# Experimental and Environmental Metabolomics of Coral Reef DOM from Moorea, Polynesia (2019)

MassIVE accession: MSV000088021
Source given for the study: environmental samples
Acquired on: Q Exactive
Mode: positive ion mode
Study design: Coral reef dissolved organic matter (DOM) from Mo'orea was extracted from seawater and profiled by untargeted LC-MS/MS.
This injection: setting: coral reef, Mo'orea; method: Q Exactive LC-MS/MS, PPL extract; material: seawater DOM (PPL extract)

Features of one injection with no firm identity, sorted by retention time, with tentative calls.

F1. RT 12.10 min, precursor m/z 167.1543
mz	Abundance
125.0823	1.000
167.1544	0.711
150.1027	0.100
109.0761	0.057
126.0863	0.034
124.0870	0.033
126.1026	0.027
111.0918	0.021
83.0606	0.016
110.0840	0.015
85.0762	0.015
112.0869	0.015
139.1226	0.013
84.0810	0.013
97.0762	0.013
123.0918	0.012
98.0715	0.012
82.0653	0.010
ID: Small ions: 109.0761 C6H9N2+. Formula: undetermined. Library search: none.

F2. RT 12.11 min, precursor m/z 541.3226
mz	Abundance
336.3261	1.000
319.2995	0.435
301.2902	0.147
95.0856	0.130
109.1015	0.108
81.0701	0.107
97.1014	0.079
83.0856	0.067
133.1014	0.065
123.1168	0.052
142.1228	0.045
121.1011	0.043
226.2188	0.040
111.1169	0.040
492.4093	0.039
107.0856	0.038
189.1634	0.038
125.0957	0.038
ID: Tentative composition C25H49O12+. This spectrum alone may not be enough to confirm it.

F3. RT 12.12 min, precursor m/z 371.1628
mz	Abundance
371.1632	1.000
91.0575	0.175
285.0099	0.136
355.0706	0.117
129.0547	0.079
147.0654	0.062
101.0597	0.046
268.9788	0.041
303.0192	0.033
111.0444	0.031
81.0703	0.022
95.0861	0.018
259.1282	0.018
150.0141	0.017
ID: Likely siloxane background ion. (p = 0.95)

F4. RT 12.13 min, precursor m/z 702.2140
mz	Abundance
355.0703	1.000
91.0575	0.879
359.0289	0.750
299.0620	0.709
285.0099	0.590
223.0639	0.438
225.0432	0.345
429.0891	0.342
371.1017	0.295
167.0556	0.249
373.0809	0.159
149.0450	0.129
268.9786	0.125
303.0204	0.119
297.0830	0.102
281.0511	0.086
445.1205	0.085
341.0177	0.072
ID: Likely siloxane background ion. (p = 0.95)

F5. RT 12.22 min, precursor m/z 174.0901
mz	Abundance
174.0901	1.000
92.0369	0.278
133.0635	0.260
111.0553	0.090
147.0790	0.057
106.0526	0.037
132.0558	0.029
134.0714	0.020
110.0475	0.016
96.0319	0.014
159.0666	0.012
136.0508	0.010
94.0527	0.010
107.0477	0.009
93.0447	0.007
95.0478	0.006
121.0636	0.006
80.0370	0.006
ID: Neutral losses: HCN to 147.0790. Small ions: 134.0714 C7H8N3+, 132.0558 C7H6N3+. Formula: undetermined. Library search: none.

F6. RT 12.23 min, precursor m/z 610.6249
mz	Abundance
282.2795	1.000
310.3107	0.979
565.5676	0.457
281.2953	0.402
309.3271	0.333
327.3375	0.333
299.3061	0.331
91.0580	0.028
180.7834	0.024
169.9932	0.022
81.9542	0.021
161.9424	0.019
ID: Neutral losses: C2H7N to 565.5676. Tentative formulas, best first: C38H80N3O2+ 0.86. The first would be C38H79N3O2 as [M+H]+. If C38H80N3O2+: peaks explained: 565.5676 C36H73N2O2+, 327.3375 C20H43N2O+, 310.3107 C20H40NO+, 309.3271 C20H41N2+, 299.3061 C18H39N2O+, 282.2795 C18H36NO+, 281.2953 C18H37N2+. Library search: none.

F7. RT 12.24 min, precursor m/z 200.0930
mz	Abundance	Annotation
136.0507	1.000
160.0744	0.970	C8H8N4+•
200.0929	0.946	C10H10N5+ (precursor)
159.0667	0.761	C8H7N4+ (C2H3N lost)
118.0401	0.526	C6H4N3+ (C4H6N2 lost)
109.0398	0.313
133.0635	0.226	C7H7N3+•
173.0823	0.125	C9H9N4+ (HCN lost)
132.0557	0.119	C7H6N3+ (C3H4N2 lost)
177.0773	0.070
77.0138	0.054	C4HN2+ (C6H9N3 lost)
120.0557	0.051	C6H6N3+ (C4H4N2 lost)
122.0713	0.047	C6H8N3+ (C4H2N2 lost)
81.0700	0.043
105.0446	0.041	C6H5N2+ (C4H5N3 lost)
95.0855	0.034
134.0719	0.032
88.0761	0.029
ID: Composition C10H10N5+; not identified further. (p = 0.93)

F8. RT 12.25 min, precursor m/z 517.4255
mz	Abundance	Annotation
149.0236	1.000	C8H5O3+
85.1013	0.820	C6H13+
336.3264	0.129
319.3024	0.078
167.0341	0.065	C8H7O4+
99.1168	0.048	C7H15+
81.0701	0.042	C6H9+
301.2858	0.038
111.1170	0.035
279.1275	0.033
351.7100	0.033
133.0999	0.031
83.0859	0.030
137.0970	0.030
ID: Tentative composition C33H57O4+. Likely class: Benzene and substituted derivatives. (p = 0.62)
